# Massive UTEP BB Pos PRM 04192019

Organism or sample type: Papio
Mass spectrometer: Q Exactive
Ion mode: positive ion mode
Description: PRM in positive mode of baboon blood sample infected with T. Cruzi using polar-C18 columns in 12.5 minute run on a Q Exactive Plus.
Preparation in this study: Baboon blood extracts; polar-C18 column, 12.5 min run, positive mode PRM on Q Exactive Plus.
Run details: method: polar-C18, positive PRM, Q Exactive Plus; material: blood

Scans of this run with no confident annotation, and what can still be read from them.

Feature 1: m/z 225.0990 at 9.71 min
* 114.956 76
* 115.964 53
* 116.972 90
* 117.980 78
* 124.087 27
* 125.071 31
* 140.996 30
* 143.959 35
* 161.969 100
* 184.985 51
Likely inorganic or metal-containing ion. A better scan would help confirm this.

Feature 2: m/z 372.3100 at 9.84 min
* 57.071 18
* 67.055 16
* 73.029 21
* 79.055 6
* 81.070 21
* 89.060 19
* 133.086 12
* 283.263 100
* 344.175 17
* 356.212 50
Tentative composition C21H42NO4+.
Assigned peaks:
- 283.263: C18H35O2+ (loss of C3H7NO2)
- 81.070: C6H9+
- 79.055: C6H7+
- 73.029: C3H5O2+
- 67.055: C5H7+
- 57.071: C4H9+

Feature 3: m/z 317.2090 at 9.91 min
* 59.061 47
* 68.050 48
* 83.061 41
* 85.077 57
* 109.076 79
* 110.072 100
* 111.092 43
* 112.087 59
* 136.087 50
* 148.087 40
Small ions: 111.092 C6H11N2+, 109.076 C6H9N2+, 85.077 C4H9N2+, 83.061 C4H7N2+, 68.050 C4H6N+, 59.061 C2H7N2+. No formula scored well. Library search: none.

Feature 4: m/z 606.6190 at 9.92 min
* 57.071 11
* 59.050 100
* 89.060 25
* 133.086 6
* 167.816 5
Tentative formulas, best first: C40H80NO2+ (score 0.86, explains 80%). Under C40H80NO2+: assigned ions: 59.050 C3H7O+, 57.071 C4H9+. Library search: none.

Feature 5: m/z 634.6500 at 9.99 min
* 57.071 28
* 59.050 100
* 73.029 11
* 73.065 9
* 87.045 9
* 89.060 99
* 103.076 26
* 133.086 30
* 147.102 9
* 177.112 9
Small ions: 89.060 C4H9O2+, 87.045 C4H7O2+, 73.029 C3H5O2+, 59.050 C3H7O+, 57.071 C4H9+. Possible markers: 89.060 (polyethylene glycol unit). No formula scored well. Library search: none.

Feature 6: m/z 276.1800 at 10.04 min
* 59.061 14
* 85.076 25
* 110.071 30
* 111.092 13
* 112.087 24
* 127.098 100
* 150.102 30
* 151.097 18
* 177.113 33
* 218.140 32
Small ions: 111.092 C6H11N2+, 85.076 C4H9N2+, 59.061 C2H7N2+. No formula scored well. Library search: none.

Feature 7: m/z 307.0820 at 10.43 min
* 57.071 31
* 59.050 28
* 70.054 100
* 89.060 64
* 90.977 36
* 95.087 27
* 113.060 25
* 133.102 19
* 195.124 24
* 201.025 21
Small ions: 133.102 C10H13+, 95.087 C7H11+, 89.060 C4H9O2+, 59.050 C3H7O+, 57.071 C4H9+. Possible markers: 89.060 (polyethylene glycol unit). No formula scored well. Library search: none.

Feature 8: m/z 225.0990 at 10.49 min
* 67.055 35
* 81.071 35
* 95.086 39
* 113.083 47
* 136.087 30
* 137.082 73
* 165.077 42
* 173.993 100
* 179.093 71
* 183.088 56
Ion C9H13N4O3+, likely [M+H]+ of C9H12N4O3; structure open. A better scan would help confirm this.
Assigned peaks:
- 183.088: C7H11N4O2+ (loss of C2H2O)
- 179.093: C8H11N4O+ (loss of CH2O2)
- 165.077: C7H9N4O+ (loss of C2H4O2)
- 137.082: C6H9N4+ (loss of C3H4O3)
- 136.087: C7H10N3+ (loss of C2H3NO3)
- 113.083: C4H9N4+
- 95.086: C7H11+
- 81.071: C6H9+
- 67.055: C5H7+

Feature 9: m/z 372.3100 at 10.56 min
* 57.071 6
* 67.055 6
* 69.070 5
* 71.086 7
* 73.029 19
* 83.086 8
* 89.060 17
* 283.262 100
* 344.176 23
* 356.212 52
Tentative composition C21H42NO4+. A better scan would help confirm this.
Assigned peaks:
- 283.262: C18H35O2+ (loss of C3H7NO2)
- 83.086: C6H11+
- 73.029: C3H5O2+
- 71.086: C5H11+
- 69.070: C5H9+
- 67.055: C5H7+
- 57.071: C4H9+

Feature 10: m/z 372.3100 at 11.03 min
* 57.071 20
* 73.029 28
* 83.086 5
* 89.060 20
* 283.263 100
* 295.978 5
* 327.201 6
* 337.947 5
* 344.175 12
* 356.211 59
Tentative composition C21H42NO4+. The call may need more than this one scan.
Assigned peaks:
- 283.263: C18H35O2+ (loss of C3H7NO2)
- 83.086: C6H11+
- 73.029: C3H5O2+
- 57.071: C4H9+

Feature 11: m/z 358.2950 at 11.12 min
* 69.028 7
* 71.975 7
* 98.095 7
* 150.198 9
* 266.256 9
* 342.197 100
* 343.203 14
Tentative composition C20H40NO4+. This ion alone may not settle the call.

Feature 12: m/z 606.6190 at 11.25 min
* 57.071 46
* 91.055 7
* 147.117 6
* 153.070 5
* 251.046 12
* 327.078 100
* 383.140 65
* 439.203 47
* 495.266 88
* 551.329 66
Small ions: 91.055 C7H7+, 57.071 C4H9+. No formula scored well. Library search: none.

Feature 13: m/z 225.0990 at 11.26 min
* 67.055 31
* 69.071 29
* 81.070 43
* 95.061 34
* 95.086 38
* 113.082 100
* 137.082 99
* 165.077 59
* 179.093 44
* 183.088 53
Ion C9H13N4O3+, likely [M+H]+ of C9H12N4O3; structure open. A better scan would help confirm this.
Assigned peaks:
- 183.088: C7H11N4O2+ (loss of C2H2O)
- 179.093: C8H11N4O+ (loss of CH2O2)
- 165.077: C7H9N4O+ (loss of C2H4O2)
- 137.082: C6H9N4+ (loss of C3H4O3)
- 113.082: C4H9N4+
- 95.086: C7H11+
- 95.061: C5H7N2+
- 81.070: C6H9+
- 69.071: C5H9+
- 67.055: C5H7+

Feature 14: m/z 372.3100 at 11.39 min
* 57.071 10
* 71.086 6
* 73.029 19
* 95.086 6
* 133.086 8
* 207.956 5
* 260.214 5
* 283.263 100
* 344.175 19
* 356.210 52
Tentative composition C21H42NO4+. The call may need more than this one scan.
Assigned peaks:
- 283.263: C18H35O2+ (loss of C3H7NO2)
- 95.086: C7H11+
- 73.029: C3H5O2+
- 71.086: C5H11+
- 57.071: C4H9+

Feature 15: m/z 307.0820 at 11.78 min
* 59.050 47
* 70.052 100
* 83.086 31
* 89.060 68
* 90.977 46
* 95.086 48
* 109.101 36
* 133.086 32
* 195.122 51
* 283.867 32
Small ions: 109.101 C8H13+, 95.086 C7H11+, 89.060 C4H9O2+, 83.086 C6H11+, 59.050 C3H7O+. Possible markers: 89.060 (polyethylene glycol unit). No formula scored well. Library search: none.
